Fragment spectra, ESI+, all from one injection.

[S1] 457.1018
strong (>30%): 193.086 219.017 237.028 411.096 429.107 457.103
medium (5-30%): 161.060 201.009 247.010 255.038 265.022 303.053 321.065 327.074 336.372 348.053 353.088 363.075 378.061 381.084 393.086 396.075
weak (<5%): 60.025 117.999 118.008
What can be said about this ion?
Likely metal adduct ion. Elutes at 3.5 min.

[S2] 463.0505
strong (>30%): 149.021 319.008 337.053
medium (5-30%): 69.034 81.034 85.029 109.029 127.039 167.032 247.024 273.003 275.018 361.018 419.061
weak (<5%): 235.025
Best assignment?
Tentative composition C20H15O13+. Elutes at 3.6 min.

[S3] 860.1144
strong (>30%): 277.034 [C13H9O7+]
medium (5-30%): 81.034 [C5H5O+] 127.039 153.018 [C7H5O4+] 303.013 321.025 [C14H9O9+] 337.019 [C14H9O10+] 397.060 460.075 463.052 [C20H15O13+]
weak (<5%): 278.039 479.053
Which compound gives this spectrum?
Tentative composition C36H30NO24+. Likely class: Tannins. Elutes at 3.7 min.

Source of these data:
Source: Punica granatum
Mass spectrometer: Orbitrap Fusion
Setting: botanical garden, adult live plants
Material: leaf
Study: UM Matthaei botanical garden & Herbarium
